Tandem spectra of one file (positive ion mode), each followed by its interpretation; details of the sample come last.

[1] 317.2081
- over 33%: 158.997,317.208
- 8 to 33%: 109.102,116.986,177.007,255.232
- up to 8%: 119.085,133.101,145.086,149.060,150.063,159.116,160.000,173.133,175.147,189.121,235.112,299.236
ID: By mass alone: 145.086 C7H13O3+, 133.101 C10H13+, 119.085 C9H11+, 109.102 C8H13+. Formula: undetermined. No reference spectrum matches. Retention time: 6.3 min.

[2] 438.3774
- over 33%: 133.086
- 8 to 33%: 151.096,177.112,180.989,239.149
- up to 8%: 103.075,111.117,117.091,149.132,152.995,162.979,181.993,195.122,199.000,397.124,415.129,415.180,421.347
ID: By mass alone: 151.096 C6H15O4+, 133.086 C6H13O3+. Formula: undetermined. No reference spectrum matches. Retention time: 6.3 min.

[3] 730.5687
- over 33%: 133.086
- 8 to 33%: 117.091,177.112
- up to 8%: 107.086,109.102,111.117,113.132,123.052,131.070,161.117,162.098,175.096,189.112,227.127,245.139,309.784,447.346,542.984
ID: By mass alone: 133.086 C6H13O3+, 117.091 C6H13O2+. Formula: undetermined. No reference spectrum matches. Retention time: 6.3 min.

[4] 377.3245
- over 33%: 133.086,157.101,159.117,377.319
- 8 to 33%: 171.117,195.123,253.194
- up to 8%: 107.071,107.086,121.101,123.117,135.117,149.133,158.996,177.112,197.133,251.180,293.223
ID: By mass alone: 171.117 C13H15+, 159.117 C12H15+, 157.101 C12H13+, 149.133 C11H17+, 135.117 C10H15+, 133.086 C6H13O3+, 123.117 C9H15+, 107.086 C8H11+, 107.071 C4H11O3+. Formula: undetermined. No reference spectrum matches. Retention time: 6.3 min.

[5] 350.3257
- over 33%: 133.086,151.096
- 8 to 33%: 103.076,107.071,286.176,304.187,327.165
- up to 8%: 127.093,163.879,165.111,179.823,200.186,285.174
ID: By mass alone: 151.096 C6H15O4+, 133.086 C6H13O3+, 107.071 C4H11O3+, 103.076 C5H11O2+. Formula: undetermined. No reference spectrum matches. Retention time: 6.3 min.

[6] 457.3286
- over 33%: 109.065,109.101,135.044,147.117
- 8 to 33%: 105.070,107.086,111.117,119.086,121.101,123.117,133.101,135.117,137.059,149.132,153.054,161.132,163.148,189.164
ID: By mass alone: 163.148 C12H19+, 161.132 C12H17+, 153.054 C8H9O3+, 149.132 C11H17+, 147.117 C11H15+, 135.117 C10H15+, 133.101 C10H13+, 123.117 C9H15+, 119.086 C9H11+, 111.117 C8H15+, 109.101 C8H13+, 109.065 C7H9O+, 107.086 C8H11+, 105.070 C8H9+. Formula: undetermined. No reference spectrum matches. Retention time: 6.4 min.

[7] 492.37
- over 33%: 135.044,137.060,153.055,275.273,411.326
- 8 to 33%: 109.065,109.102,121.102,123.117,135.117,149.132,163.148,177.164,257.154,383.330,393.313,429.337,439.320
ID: By mass alone: 163.148 C12H19+, 153.055 C8H9O3+, 149.132 C11H17+, 135.117 C10H15+, 123.117 C9H15+, 109.102 C8H13+, 109.065 C7H9O+. Formula: undetermined. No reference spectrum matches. Retention time: 6.4 min.

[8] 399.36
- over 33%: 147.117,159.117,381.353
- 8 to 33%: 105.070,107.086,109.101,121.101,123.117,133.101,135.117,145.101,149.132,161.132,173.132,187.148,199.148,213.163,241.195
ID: By mass alone: 173.132 C13H17+, 161.132 C12H17+, 159.117 C12H15+, 149.132 C11H17+, 147.117 C11H15+, 145.101 C11H13+, 135.117 C10H15+, 133.101 C10H13+, 123.117 C9H15+, 109.101 C8H13+, 107.086 C8H11+, 105.070 C8H9+. Formula: undetermined. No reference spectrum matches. Retention time: 6.4 min.

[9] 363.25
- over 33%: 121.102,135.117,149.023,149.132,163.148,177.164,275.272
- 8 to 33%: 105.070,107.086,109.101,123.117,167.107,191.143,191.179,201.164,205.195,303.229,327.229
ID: By mass alone: 167.107 C10H15O2+, 163.148 C12H19+, 149.132 C11H17+, 135.117 C10H15+, 123.117 C9H15+, 109.101 C8H13+, 107.086 C8H11+, 105.070 C8H9+. Formula: undetermined. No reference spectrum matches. Retention time: 6.4 min.

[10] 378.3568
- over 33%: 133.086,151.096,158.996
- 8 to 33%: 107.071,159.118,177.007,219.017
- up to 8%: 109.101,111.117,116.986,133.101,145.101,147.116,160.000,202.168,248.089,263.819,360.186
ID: By mass alone: 147.116 C11H15+, 133.086 C6H13O3+, 107.071 C4H11O3+. Formula: undetermined. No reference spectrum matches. Retention time: 6.4 min.

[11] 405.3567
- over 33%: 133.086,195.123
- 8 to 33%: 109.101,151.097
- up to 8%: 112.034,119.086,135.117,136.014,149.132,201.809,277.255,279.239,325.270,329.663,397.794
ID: By mass alone: 151.097 C6H15O4+, 149.132 C11H17+, 135.117 C10H15+, 133.086 C6H13O3+, 109.101 C8H13+. Formula: undetermined. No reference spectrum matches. Retention time: 6.4 min.

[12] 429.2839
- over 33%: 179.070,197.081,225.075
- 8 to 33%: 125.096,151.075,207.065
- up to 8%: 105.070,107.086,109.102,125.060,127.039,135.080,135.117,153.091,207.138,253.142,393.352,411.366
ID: By mass alone: 125.096 C8H13O+, 107.086 C8H11+. Formula: undetermined. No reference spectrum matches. Retention time: 6.4 min.

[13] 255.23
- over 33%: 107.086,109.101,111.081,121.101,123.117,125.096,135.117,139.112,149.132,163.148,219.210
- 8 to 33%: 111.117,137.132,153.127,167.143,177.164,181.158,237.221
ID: By mass alone: 167.143 C11H19O+, 153.127 C10H17O+, 139.112 C9H15O+, 137.132 C10H17+, 125.096 C8H13O+, 123.117 C9H15+. Formula: undetermined. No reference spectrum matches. Retention time: 6.4 min.

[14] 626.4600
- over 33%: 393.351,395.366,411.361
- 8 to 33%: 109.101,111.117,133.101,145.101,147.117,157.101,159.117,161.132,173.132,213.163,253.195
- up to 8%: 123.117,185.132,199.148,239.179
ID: By mass alone: 173.132 C13H17+, 161.132 C12H17+, 159.117 C12H15+, 157.101 C12H13+, 147.117 C11H15+, 145.101 C11H13+, 133.101 C10H13+, 123.117 C9H15+, 111.117 C8H15+, 109.101 C8H13+. Formula: undetermined. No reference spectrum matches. Retention time: 6.4 min.

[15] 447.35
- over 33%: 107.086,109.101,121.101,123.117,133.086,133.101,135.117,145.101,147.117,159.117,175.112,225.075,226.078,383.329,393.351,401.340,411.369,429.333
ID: By mass alone: 159.117 C12H15+, 147.117 C11H15+, 145.101 C11H13+, 135.117 C10H15+, 133.101 C10H13+, 133.086 C6H13O3+, 123.117 C9H15+, 109.101 C8H13+, 107.086 C8H11+. Formula: undetermined. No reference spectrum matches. Retention time: 6.5 min.

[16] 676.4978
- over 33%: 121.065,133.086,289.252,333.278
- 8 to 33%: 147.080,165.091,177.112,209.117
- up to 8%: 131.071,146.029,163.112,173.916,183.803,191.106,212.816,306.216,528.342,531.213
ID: By mass alone: 163.112 C11H15O+, 133.086 C6H13O3+, 121.065 C8H9O+. Formula: undetermined. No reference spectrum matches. Retention time: 6.5 min.

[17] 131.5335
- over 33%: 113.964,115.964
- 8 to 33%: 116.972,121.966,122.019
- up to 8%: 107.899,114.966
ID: Likely inorganic or metal-containing ion. Confidence 0.80. Retention time: 6.5 min.

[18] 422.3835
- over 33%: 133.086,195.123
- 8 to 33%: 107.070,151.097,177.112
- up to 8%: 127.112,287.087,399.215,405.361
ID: By mass alone: 151.097 C6H15O4+, 133.086 C6H13O3+, 127.112 C8H15O+, 107.070 C4H11O3+. Formula: undetermined. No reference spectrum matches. Retention time: 6.5 min.

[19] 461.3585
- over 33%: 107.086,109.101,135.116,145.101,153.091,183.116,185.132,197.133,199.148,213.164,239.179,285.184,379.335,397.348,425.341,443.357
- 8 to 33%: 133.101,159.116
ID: By mass alone: 159.116 C12H15+, 145.101 C11H13+, 135.116 C10H15+, 133.101 C10H13+, 109.101 C8H13+, 107.086 C8H11+. Formula: undetermined. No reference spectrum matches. Retention time: 6.5 min.

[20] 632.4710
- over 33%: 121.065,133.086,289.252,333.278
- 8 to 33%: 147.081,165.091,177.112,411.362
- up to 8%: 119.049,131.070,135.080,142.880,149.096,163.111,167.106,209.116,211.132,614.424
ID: By mass alone: 133.086 C6H13O3+, 121.065 C8H9O+. Formula: undetermined. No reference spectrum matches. Retention time: 6.5 min.

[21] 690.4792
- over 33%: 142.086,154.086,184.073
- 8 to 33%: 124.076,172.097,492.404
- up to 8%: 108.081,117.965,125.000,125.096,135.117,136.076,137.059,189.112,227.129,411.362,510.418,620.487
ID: By mass alone: 172.097 C8H14NO3+, 154.086 C8H12NO2+, 142.086 C7H12NO2+, 136.076 C8H10NO+, 124.076 C7H10NO+. Formula: undetermined. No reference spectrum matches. Retention time: 6.5 min.

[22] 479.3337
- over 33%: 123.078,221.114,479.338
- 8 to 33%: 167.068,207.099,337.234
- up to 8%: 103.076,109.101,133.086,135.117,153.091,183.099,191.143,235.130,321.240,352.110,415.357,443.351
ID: Formula: undetermined. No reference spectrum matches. Retention time: 6.5 min.

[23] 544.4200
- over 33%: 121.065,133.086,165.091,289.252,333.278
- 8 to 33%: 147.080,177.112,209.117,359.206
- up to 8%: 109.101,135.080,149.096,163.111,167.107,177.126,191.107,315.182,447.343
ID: By mass alone: 149.096 C10H13O+, 133.086 C6H13O3+, 121.065 C8H9O+. Formula: undetermined. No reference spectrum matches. Retention time: 6.5 min.

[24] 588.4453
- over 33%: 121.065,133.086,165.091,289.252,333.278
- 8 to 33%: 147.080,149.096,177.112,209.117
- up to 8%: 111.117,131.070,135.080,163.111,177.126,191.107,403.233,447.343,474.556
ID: By mass alone: 149.096 C10H13O+, 135.080 C9H11O+, 133.086 C6H13O3+, 121.065 C8H9O+. Formula: undetermined. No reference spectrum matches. Retention time: 6.6 min.

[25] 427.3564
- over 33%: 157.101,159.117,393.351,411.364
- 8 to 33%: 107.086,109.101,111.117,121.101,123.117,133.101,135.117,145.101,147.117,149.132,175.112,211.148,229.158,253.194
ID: By mass alone: 159.117 C12H15+, 157.101 C12H13+, 149.132 C11H17+, 147.117 C11H15+, 145.101 C11H13+, 135.117 C10H15+, 133.101 C10H13+, 123.117 C9H15+, 111.117 C8H15+, 109.101 C8H13+, 107.086 C8H11+. Formula: undetermined. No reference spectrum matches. Retention time: 6.6 min.

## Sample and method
The study covers: Homo sapiens, Felis catus
MS platform: qExactive
Study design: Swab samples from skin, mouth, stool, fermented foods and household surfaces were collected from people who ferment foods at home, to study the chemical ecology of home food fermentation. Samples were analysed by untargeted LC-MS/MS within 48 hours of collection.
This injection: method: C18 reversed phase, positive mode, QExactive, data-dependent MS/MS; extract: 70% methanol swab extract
Study: Fermentation Festival Samples GNPS
Repository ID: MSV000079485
